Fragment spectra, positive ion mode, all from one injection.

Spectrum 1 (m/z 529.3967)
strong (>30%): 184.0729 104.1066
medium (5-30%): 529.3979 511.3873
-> Losses from the precursor: H2O to 511.3873. Ranked ion formulas (unconfirmed): C32H53N2O4+ (score 0.61, explains 89%); C25H58N2O7P+ (score 0.35, explains 100%). The first would be C32H52N2O4 as [M+H]+. Assuming C32H53N2O4+: peaks explained: 511.3873 C32H51N2O3+, 104.1066 C5H14NO+. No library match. Eluted at 7.7 min.

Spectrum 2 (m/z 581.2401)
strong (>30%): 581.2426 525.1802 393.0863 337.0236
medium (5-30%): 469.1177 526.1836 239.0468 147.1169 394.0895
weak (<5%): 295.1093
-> Losses from the precursor: C4H8 to 525.1802. Small ions: 147.1169 C11H15+. Formula: undetermined. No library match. Eluted at 7.8 min.

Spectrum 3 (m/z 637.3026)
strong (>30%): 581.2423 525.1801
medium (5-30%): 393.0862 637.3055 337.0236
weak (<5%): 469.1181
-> Ion formula probably C33H51O8P2+. This ion alone may not settle the call. Estimated probability 0.68. Eluted at 7.8 min.
Assigned peaks: 337.0236: C11H15O8P2+; 393.0862: C15H23O8P2+; 469.1181: C21H27O8P2+ loss of C12H24; 525.1801: C25H35O8P2+ loss of C8H16; 581.2423: C29H43O8P2+ loss of C4H8; 637.3055: C33H51O8P2+ (precursor)

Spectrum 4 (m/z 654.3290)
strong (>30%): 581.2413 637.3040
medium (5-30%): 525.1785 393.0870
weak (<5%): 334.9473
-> Ion formula probably C33H54NO8P2+. Estimated probability 0.58. Eluted at 7.9 min.
Possible structures for C33H50O8P2 [M+NH4]+ (probability): CC(C)(C)c1ccc(OP2(=O)OCC3(CO2)COP(=O)(Oc2ccc(C(C)(C)C)cc2C(C)(C)C)OC3)c(C(C)(C)C)c1 0.33; other 0.67
Assigned peaks: 393.0870: C15H23O8P2+; 525.1785: C25H35O8P2+ loss of C8H19N; 581.2413: C29H43O8P2+ loss of C4H11N; 637.3040: C33H51O8P2+ loss of NH3

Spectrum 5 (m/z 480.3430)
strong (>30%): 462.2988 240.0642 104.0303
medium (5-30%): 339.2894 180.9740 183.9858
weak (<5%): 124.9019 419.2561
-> Ion formula probably C24H51NO6P+. A better scan would help confirm this. Eluted at 8.0 min.

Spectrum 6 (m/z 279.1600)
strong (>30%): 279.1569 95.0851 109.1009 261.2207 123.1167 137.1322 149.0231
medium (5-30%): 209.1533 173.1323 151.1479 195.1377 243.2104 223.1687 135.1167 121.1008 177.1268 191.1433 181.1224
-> Small ions: 173.1323 C13H17+, 151.1479 C11H19+, 137.1322 C10H17+, 135.1167 C10H15+, 123.1167 C9H15+, 121.1008 C9H13+, 109.1009 C8H13+, 95.0851 C7H11+. Formula: undetermined. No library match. Eluted at 8.0 min.

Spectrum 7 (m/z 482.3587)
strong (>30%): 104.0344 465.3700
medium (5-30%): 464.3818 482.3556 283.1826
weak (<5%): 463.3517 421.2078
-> Likely the lipid LPC O-16:0 (C24H52NO6P, [M+H]+). A better scan would help confirm this. Estimated probability 0.78. Eluted at 8.2 min.
Assigned peaks: 104.0344: C3H6NO3+; 482.3556: C24H53NO6P+ (precursor)

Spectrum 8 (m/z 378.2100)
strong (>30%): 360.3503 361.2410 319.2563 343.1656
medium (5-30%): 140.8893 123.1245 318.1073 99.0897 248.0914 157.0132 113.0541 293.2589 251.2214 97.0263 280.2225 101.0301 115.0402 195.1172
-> Small ions: 157.0132 C6H5O5+. Formula: undetermined. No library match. Eluted at 8.5 min.

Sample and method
Organism: Homo sapiens
Mass spectrometer: LTQ Velos ETD
Run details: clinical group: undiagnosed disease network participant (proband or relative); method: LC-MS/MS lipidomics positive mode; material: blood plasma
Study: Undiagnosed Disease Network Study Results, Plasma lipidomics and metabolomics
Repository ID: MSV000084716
